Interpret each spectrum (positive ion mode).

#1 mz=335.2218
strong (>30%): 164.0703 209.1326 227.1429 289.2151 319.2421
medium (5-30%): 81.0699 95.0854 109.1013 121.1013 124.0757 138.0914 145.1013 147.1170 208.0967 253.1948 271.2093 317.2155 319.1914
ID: The ion is C20H31O4+. This scan alone may not settle the call. Some main peaks are unassigned, so the spectrum may be mixed. Retention time: 3.6 min.

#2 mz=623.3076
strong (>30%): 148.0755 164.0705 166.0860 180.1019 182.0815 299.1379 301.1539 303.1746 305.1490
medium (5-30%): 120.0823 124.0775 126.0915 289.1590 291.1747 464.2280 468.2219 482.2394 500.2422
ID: Best ion formula, uncertain: C33H43N4O8+. The call may need more than this one scan. Retention time: 3.7 min.
Fragment ions: 468.2219: C21H32N4O8+•; 464.2280: C24H34NO8+ (C9H9N3 lost); 305.1490: C16H21N2O4+; 303.1746: C22H23O+; 301.1539: C17H21N2O3+; 299.1379: C17H19N2O3+; 291.1747: C21H23O+; 289.1590: C21H21O+; 182.0815: C9H12NO3+; 180.1019: C10H14NO2+; 166.0860: C9H12NO2+; 164.0705: C9H10NO2+; 148.0755: C9H10NO+; 126.0915: C7H12NO+

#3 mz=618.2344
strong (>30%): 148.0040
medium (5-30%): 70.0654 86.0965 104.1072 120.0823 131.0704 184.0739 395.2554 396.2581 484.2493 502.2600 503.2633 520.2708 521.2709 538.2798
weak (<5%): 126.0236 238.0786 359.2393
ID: Tentatively 3-Sulfocholyltaurine, CC(CCC(=O)NCCS(=O)(=O)O)C1CCC2C3C(O)CC4CC(OS(=O)(=O)O)CCC4(C)C3CC(O)C12C or a related isomer (C26H45NO10S2, [M+Na]+). Class: Steroids and steroid derivatives. Retention time: 3.5 min.
Fragment ions: 538.2798: C26H45NNaO7S+ (SO3 lost); 521.2709: C26H42NaO9+ (H3NOS2 lost); 520.2708: C26H43NNaO6S+ (H2O4S lost); 184.0739: C10H11NNaO+; 148.0040: C2H7NNaO3S+; 131.0704: C6H11O3+; 104.1072: C5H14NO+; 86.0965: C5H12N+; 70.0654: C4H8N+
Possible structures for C26H45NO10S2 [M+Na]+ (probability): 3-Sulfocholyltaurine, CC(CCC(=O)NCCS(=O)(=O)O)C1CCC2C3C(O)CC4CC(OS(=O)(=O)O)CCC4(C)C3CC(O)C12C: 0.14; CC(CCC(=O)NCCS(=O)(=O)O)C1CCC2C3C(OS(=O)(=O)O)CC4CC(O)CCC4(C)C3CC(O)C12C: 0.09; CC(CCC(=O)NCCS(=O)(=O)O)C1CCC2C3C(OS(=O)(=O)O)C(O)C4CC(O)CCC4(C)C3CCC12C: 0.07; something else: 0.70

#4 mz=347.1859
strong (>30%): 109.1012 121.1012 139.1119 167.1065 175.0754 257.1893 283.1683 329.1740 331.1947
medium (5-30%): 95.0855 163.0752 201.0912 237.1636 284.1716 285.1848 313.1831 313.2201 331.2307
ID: Ion C20H27O5+, likely [M+H]+ of C20H26O5; structure open. Retention time: 3.7 min.
Fragment ions: 329.1740: C20H25O4+ (H2O lost); 285.1848: C19H25O2+ (CH2O3 lost); 283.1683: C19H23O2+ (CH2O2 + H2O lost); 257.1893: C18H25O+ (C2H2O4 lost); 237.1636: C18H21+ (C2H6O5 lost); 201.0912: C13H13O2+ (C7H14O3 lost); 175.0754: C11H11O2+ (C9H16O3 lost); 167.1065: C10H15O2+ (C10H12O3 lost); 163.0752: C10H11O2+ (C10H16O3 lost); 139.1119: C9H15O+; 121.1012: C9H13+; 109.1012: C8H13+; 95.0855: C7H11+

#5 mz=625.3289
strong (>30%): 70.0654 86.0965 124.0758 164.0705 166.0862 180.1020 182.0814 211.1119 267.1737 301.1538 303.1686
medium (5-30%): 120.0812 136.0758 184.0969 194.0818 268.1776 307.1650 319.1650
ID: By mass alone: 124.0758 C7H10NO+, 120.0812 C8H10N+, 86.0965 C5H12N+, 70.0654 C4H8N+. Possible markers: 120.0812 (phenylalanine immonium), 86.0965 (leucine or isoleucine immonium), 70.0654 (proline immonium). No formula scored well. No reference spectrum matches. Retention time: 3.5 min.

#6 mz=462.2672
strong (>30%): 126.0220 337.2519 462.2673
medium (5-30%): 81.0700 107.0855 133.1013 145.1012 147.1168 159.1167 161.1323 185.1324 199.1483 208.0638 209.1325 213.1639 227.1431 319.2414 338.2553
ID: Best ion formula, uncertain: C26H40NO4S+. Retention time: 3.5 min.
Fragment ions: 462.2673: precursor; 337.2519: C24H33O+ (C2H7NO3S lost); 319.2414: C24H31+ (C2H9NO4S lost); 227.1431: C16H19O+; 213.1639: C16H21+; 209.1325: C16H17+; 208.0638: C7H14NO4S+; 199.1483: C15H19+; 185.1324: C14H17+; 161.1323: C12H17+; 159.1167: C12H15+; 147.1168: C11H15+; 145.1012: C11H13+; 133.1013: C10H13+; 126.0220: C2H8NO3S+; 107.0855: C8H11+; 81.0700: C6H9+

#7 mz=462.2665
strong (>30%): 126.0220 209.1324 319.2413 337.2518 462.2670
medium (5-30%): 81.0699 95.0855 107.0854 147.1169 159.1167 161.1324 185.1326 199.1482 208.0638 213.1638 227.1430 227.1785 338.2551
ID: Best ion formula, uncertain: C26H40NO4S+. Retention time: 3.7 min.
Fragment ions: 462.2670: precursor; 337.2518: C24H33O+ (C2H7NO3S lost); 319.2413: C24H31+ (C2H9NO4S lost); 227.1785: C17H23+; 227.1430: C16H19O+; 213.1638: C16H21+; 209.1324: C16H17+; 208.0638: C7H14NO4S+; 199.1482: C15H19+; 185.1326: C14H17+; 161.1324: C12H17+; 159.1167: C12H15+; 147.1169: C11H15+; 126.0220: C2H8NO3S+; 107.0854: C8H11+; 95.0855: C7H11+; 81.0699: C6H9+

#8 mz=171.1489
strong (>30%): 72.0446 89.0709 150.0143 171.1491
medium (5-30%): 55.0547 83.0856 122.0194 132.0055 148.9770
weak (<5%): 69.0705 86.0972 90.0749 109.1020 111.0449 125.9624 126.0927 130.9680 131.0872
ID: [M+H]+ of C9H18N2O; best candidate, uncertain: 3-Cyclohexyl-1,1-dimethylurea, CN(C)C(=O)NC1CCCCC1. Class: Organic carbonic acids and derivatives. Retention time: 3.7 min.
Fragment ions: 171.1491: precursor; 89.0709: C3H9N2O+ (C6H10 lost); 86.0972: C5H12N+ (C4H7NO lost); 83.0856: C6H11+ (C3H8N2O lost); 72.0446: C3H6NO+ (C6H13N lost); 69.0705: C5H9+ (C4H10N2O lost); 55.0547: C4H7+ (C5H12N2O lost)
Possible structures for C9H18N2O [M+H]+ (probability): 3-Cyclohexyl-1,1-dimethylurea, CN(C)C(=O)NC1CCCCC1: 0.63; something else: 0.37

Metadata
Sample origin: Mus musculus
Mass spectrometer: Q-Exactive
Preparation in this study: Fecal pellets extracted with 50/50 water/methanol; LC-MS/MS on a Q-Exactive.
Material: feces
Treatment: intermittent hypoxia (IHH)
Time: collection 3
Latitude and longitude as deposited: 32.84 N, 117.26 W
Dose: 8 weeks
Genotype: LDLR knockout
Extract: 50/50 water/methanol
Cage: 2
Setting: In chamber
Medium: high-fat diet
Data set: Mouse Fecal Metabolites
Repository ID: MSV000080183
